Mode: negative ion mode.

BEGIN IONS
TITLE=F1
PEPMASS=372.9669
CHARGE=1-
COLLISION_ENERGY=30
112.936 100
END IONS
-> Likely inorganic or metal-containing ion. RT 586 s.

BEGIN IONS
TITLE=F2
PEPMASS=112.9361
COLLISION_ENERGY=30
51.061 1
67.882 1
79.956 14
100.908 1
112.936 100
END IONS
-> Likely inorganic or metal-containing ion. RT 587 s.

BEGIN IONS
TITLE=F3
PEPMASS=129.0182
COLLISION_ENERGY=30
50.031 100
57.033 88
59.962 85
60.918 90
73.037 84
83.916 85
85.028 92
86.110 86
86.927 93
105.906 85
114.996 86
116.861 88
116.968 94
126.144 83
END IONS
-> Best ion formula, uncertain: C5H5O4-. A better scan would help confirm this. Much of the strong signal is not assigned to this ion. RT 589 s.

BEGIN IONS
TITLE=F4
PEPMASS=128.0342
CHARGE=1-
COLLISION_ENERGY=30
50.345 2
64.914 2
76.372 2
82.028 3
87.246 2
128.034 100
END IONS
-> Best ion formula, uncertain: C5H6NO3-. A better scan would help confirm this. RT 589 s.

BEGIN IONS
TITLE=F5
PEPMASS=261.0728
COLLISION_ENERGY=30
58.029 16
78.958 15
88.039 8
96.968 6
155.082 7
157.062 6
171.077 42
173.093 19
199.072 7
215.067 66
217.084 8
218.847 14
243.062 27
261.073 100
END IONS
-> Fragments with one fitting formula: 88.039 C3H6NO2-, 58.029 C2H4NO-. Tentative formulas, best first: C7H18O8P- (60% of fragment height). RT 590 s.

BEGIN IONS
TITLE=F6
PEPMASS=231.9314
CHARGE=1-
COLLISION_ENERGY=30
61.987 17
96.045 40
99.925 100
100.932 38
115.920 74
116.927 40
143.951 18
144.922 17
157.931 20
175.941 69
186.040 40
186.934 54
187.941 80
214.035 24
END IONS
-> Likely inorganic or metal-containing ion. RT 590 s.

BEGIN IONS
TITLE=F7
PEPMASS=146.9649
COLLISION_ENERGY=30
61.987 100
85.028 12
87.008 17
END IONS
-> Not annotated. RT 590 s.

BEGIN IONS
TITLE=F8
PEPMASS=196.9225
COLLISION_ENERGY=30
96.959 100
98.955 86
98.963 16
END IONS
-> Likely inorganic or metal-containing ion. RT 592 s.

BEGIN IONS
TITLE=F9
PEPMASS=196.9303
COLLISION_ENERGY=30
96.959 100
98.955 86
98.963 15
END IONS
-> Likely inorganic or metal-containing ion. The spectrum may be mixed. RT 592 s.

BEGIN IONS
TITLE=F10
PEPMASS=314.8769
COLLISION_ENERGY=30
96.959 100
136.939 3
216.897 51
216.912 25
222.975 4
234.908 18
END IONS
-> Likely inorganic or metal-containing ion. RT 594 s.

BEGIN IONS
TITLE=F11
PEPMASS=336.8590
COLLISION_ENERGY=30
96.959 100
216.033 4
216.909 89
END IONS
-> Likely inorganic or metal-containing ion. RT 594 s.

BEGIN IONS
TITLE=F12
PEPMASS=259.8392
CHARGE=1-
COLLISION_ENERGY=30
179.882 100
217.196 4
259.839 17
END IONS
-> Likely inorganic or metal-containing ion. RT 594 s.

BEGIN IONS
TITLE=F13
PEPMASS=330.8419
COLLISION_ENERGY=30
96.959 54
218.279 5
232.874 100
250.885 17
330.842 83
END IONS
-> Likely inorganic or metal-containing ion. RT 595 s.

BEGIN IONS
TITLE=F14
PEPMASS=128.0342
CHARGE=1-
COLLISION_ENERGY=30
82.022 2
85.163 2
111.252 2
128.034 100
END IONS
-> Composition C5H6NO3-; not identified further. A better scan would help confirm this. RT 597 s.

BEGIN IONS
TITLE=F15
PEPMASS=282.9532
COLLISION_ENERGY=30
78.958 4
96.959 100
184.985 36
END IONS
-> Likely inorganic or metal-containing ion. RT 597 s.

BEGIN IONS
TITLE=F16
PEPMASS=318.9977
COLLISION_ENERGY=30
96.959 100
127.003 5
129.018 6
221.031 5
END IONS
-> Likely formula C7H12O12S ([M-H]-, ion C7H11O12S-). RT 597 s.
Peak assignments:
  96.959: HO4S-
  127.003: C5H3O4-
  129.018: C5H5O4-
Possible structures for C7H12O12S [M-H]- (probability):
  O=C(O)C(O)C(O)C(O)C(OS(=O)(=O)O)C(O)C(=O)O (in silico) (0.09)
  O=C(O)C(O)C(O)C(OS(=O)(=O)O)C(O)C(O)C(=O)O (in silico) (0.06)
  none of these (0.85)

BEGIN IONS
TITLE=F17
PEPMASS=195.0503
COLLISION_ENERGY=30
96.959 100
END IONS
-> Composition C6H11O7-; not identified further. Much of the strong signal is not assigned to this ion. The spectrum may be mixed. RT 597 s.

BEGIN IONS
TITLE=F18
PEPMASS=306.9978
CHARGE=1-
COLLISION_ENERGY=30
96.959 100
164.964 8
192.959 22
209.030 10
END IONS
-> Likely inorganic or metal-containing ion. RT 598 s.

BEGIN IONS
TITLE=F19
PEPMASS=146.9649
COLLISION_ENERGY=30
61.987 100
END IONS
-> Likely inorganic or metal-containing ion. A better scan would help confirm this. RT 599 s.

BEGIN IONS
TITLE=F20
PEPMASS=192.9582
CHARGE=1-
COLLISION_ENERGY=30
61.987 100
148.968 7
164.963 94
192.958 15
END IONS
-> Likely inorganic or metal-containing ion. A better scan would help confirm this. RT 599 s.

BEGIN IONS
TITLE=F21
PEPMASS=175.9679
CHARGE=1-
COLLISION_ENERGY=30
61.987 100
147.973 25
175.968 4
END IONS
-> Likely inorganic or metal-containing ion. RT 599 s.

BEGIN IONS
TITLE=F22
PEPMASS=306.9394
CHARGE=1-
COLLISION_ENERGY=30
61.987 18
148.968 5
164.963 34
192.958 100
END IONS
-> Likely inorganic or metal-containing ion. RT 599 s.

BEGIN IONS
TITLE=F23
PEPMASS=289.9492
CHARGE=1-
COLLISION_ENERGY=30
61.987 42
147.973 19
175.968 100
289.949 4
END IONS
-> Likely inorganic or metal-containing ion. RT 600 s.

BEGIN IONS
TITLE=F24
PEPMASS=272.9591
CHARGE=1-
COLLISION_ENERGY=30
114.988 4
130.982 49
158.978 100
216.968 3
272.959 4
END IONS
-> Likely inorganic or metal-containing ion. RT 600 s.

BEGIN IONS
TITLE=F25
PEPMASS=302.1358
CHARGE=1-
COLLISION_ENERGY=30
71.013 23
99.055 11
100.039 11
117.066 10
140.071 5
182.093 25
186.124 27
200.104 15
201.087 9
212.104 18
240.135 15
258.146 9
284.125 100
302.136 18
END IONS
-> Best ion formula, uncertain: C12H20N3O6-. RT 600 s.
Peak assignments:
  71.013: C3H3O2-
  99.055: C4H7N2O-
  100.039: C4H6NO2-
  117.066: C4H9N2O2-
  140.071: C7H10NO2-
  201.087: C8H13N2O4-
  212.104: C11H16O4-•
  302.136: precursor

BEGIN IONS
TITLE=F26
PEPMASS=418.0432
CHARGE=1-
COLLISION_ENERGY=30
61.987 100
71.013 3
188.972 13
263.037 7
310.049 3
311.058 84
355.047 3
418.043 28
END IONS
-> Tentative formulas, best first: C15H16NO11S- (89% of fragment height). RT 600 s.

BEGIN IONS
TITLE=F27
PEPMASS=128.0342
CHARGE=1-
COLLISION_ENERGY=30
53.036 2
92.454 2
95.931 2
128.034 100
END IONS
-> Best ion formula, uncertain: C5H6NO3-. A better scan would help confirm this. RT 600 s.

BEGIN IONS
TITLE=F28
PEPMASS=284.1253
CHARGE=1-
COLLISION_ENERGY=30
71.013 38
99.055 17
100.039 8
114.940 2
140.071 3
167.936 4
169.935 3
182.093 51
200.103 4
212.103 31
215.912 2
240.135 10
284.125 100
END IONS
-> Tentative formulas, best first: C12H18N3O5- (75% of fragment height); C10H23NO6P- (73% of fragment height). Top candidate: [M-H]- of C12H19N3O5. Under C12H18N3O5-: fragments: 200.103 C8H14N3O3-, 140.071 C7H10NO2-, 100.039 C4H6NO2-, 99.055 C4H7N2O-, 71.013 C3H3O2-. RT 601 s.

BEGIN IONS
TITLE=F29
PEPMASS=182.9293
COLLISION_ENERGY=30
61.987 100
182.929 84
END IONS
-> Likely inorganic or metal-containing ion. A better scan would help confirm this. RT 601 s.

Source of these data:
Organism: Arabidopsis thaliana
Mass spectrometer: Thermo Q Exactive HF hybrid Orbitrap
This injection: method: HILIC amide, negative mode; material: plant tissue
Data set: Arabidopsis Nit1 knockout metabolomics
Accession: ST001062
